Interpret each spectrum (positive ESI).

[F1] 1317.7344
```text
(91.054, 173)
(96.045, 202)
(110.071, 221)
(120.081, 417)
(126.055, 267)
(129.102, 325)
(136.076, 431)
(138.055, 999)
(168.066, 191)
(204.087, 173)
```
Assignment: By mass alone: 168.066 C8H10NO3+, 138.055 C7H8NO2+, 136.076 C8H10NO+, 129.102 C6H13N2O+, 126.055 C6H8NO2+, 120.081 C8H10N+, 110.071 C5H8N3+, 96.045 C5H6NO+, 91.054 C7H7+. No formula scored well. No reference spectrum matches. Observed at 3162 s.

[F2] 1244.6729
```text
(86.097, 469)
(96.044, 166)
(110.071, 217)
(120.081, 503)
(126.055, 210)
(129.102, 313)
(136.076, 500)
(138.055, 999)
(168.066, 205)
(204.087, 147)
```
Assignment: By mass alone: 168.066 C8H10NO3+, 138.055 C7H8NO2+, 136.076 C8H10NO+, 129.102 C6H13N2O+, 126.055 C6H8NO2+, 120.081 C8H10N+, 110.071 C5H8N3+, 96.044 C5H6NO+, 86.097 C5H12N+. No formula scored well. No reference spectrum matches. Observed at 3164 s.

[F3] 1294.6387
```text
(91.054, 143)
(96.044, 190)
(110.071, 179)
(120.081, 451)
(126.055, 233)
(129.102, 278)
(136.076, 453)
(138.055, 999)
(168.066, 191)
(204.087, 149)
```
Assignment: By mass alone: 168.066 C8H10NO3+, 138.055 C7H8NO2+, 136.076 C8H10NO+, 129.102 C6H13N2O+, 126.055 C6H8NO2+, 120.081 C8H10N+, 110.071 C5H8N3+, 96.044 C5H6NO+, 91.054 C7H7+. No formula scored well. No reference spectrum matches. Observed at 3165 s.

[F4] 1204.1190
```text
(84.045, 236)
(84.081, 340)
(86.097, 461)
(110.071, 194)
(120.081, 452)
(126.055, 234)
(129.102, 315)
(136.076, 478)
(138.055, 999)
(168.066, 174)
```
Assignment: By mass alone: 168.066 C8H10NO3+, 138.055 C7H8NO2+, 136.076 C8H10NO+, 129.102 C6H13N2O+, 126.055 C6H8NO2+, 120.081 C8H10N+, 110.071 C5H8N3+, 86.097 C5H12N+, 84.081 C5H10N+, 84.045 C4H6NO+. No formula scored well. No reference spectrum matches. Observed at 3171 s.

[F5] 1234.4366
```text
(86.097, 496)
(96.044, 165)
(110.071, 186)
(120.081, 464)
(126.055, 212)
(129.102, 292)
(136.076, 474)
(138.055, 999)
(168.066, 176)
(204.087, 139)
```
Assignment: By mass alone: 168.066 C8H10NO3+, 138.055 C7H8NO2+, 136.076 C8H10NO+, 129.102 C6H13N2O+, 126.055 C6H8NO2+, 120.081 C8H10N+, 110.071 C5H8N3+, 96.044 C5H6NO+, 86.097 C5H12N+. No formula scored well. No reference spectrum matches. Observed at 3173 s.

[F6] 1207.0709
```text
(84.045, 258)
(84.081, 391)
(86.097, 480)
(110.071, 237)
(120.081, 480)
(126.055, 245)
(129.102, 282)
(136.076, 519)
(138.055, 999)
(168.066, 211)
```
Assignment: By mass alone: 168.066 C8H10NO3+, 138.055 C7H8NO2+, 136.076 C8H10NO+, 129.102 C6H13N2O+, 126.055 C6H8NO2+, 120.081 C8H10N+, 110.071 C5H8N3+, 86.097 C5H12N+, 84.081 C5H10N+, 84.045 C4H6NO+. No formula scored well. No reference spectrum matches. Observed at 3178 s.

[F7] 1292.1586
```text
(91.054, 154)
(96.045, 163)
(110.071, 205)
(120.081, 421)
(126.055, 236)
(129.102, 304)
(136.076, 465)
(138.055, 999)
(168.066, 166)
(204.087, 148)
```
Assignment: By mass alone: 168.066 C8H10NO3+, 138.055 C7H8NO2+, 136.076 C8H10NO+, 129.102 C6H13N2O+, 126.055 C6H8NO2+, 120.081 C8H10N+, 110.071 C5H8N3+, 96.045 C5H6NO+, 91.054 C7H7+. No formula scored well. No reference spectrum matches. Observed at 3180 s.

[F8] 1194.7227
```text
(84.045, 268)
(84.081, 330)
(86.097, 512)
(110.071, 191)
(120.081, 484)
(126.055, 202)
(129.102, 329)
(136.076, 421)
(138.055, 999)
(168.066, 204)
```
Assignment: By mass alone: 168.066 C8H10NO3+, 138.055 C7H8NO2+, 136.076 C8H10NO+, 129.102 C6H13N2O+, 126.055 C6H8NO2+, 120.081 C8H10N+, 110.071 C5H8N3+, 86.097 C5H12N+, 84.081 C5H10N+, 84.045 C4H6NO+. No formula scored well. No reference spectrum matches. Observed at 3184 s.

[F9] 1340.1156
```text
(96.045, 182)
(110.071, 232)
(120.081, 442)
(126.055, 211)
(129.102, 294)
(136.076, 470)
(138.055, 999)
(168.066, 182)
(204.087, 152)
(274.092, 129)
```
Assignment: By mass alone: 168.066 C8H10NO3+, 138.055 C7H8NO2+, 136.076 C8H10NO+, 129.102 C6H13N2O+, 126.055 C6H8NO2+, 120.081 C8H10N+, 110.071 C5H8N3+, 96.045 C5H6NO+. No formula scored well. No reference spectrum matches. Observed at 3188 s.

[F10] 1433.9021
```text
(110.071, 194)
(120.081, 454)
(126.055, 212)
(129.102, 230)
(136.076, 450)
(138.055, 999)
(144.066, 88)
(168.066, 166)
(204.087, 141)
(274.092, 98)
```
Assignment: By mass alone: 168.066 C8H10NO3+, 144.066 C6H10NO3+, 138.055 C7H8NO2+, 136.076 C8H10NO+, 129.102 C6H13N2O+, 126.055 C6H8NO2+, 120.081 C8H10N+, 110.071 C5H8N3+. No formula scored well. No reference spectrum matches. Observed at 3192 s.

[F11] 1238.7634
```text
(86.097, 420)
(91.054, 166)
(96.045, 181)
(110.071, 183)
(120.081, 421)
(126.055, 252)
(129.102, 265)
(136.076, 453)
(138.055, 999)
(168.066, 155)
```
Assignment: By mass alone: 168.066 C8H10NO3+, 138.055 C7H8NO2+, 136.076 C8H10NO+, 129.102 C6H13N2O+, 126.055 C6H8NO2+, 120.081 C8H10N+, 110.071 C5H8N3+, 96.045 C5H6NO+, 91.054 C7H7+, 86.097 C5H12N+. No formula scored well. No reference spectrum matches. Observed at 3209 s.

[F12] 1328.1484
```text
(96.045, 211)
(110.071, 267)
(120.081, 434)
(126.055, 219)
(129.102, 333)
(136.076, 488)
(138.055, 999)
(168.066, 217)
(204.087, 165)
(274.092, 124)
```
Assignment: By mass alone: 168.066 C8H10NO3+, 138.055 C7H8NO2+, 136.076 C8H10NO+, 129.102 C6H13N2O+, 126.055 C6H8NO2+, 120.081 C8H10N+, 110.071 C5H8N3+, 96.045 C5H6NO+. No formula scored well. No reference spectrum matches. Observed at 3215 s.

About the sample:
Organism: Micrurus mipartitus multifasciatus
Acquired on: Q Exactive
Preparation in this study: Venom analysed by top-down LC-MS/MS on a Q Exactive, either native or after disulfide reduction.
Study design: Top-down proteomics of venoms from five coral snake (Micrurus) species. Each venom was analysed in native and reduced form, in duplicate, to compare species and the effect of disulfide reduction.
This injection: treatment: native (no reduction); material: venom
Dataset: Micrurus Top-down Venom Proteomics
